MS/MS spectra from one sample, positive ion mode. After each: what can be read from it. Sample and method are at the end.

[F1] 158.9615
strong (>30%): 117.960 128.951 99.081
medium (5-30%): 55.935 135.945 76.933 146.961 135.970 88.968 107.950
Reads as inorganic or metal-containing ion. Observed at 8.9 min.

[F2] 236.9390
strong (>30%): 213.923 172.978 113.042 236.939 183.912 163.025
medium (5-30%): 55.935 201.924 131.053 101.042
Reads as iron adduct ion (FeC4H7NO5S+). Observed at 8.9 min.

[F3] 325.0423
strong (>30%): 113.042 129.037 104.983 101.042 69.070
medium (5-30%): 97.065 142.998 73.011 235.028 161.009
Formula candidates: C12H13N4O3S2+ (score 0.54, explains 97%). If right, neutral C12H12N4O3S2, [M+H]+. Under C12H13N4O3S2+: fragments: 235.028 C9H7N4O2S+, 142.998 C6H7S2+, 129.037 C6H9OS+, 113.042 C6H9S+, 104.983 C3H5S2+, 101.042 C5H9S+, 97.065 C6H9O+, 73.011 C3H5S+, 69.070 C5H9+. Observed at 8.9 min.

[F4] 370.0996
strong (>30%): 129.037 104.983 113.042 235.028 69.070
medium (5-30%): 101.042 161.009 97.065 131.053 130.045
Fragments with one fitting formula: 97.065 C6H9O+, 69.070 C5H9+. Formula candidates: C13H24NO7S2+ (score 0.25, explains 90%). Observed at 8.9 min.

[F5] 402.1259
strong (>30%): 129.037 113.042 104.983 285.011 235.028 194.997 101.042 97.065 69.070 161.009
Formula candidates: C14H28NO8S2+ (score 0.76, explains 100%). Under C14H28NO8S2+: fragments: 285.011 C8H13O7S2+, 235.028 C8H11O6S+, 194.997 C5H7O6S+, 129.037 C6H9OS+, 113.042 C6H9S+, 101.042 C5H9S+, 97.065 C6H9O+, 69.070 C5H9+. Observed at 8.9 min.

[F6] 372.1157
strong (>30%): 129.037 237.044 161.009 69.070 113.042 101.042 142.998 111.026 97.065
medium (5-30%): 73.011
Fragments with one fitting formula: 97.065 C6H9O+, 69.070 C5H9+. Observed at 8.8 min.

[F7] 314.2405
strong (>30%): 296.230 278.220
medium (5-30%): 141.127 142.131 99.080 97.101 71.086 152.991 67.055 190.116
Precursor loses H2O to 296.230, 2 H2O to 278.220. Fragments with one fitting formula: 99.080 C6H11O+, 97.101 C7H13+, 71.086 C5H11+, 67.055 C5H7+. Observed at 8.9 min.

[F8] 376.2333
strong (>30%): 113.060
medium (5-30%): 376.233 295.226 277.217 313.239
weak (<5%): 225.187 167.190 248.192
Fragments with one fitting formula: 113.060 C6H9O2+. Formula candidates: C18H34NO7+ (score 0.49, explains 55%). Observed at 8.9 min.

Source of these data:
Acquired on: Q Exactive
Sample: method: reverse phase C18, positive ESI, Q Exactive; material: Onions; extract: methanol-water 1:1
Dataset: Burger ingredients common human diet
Accession: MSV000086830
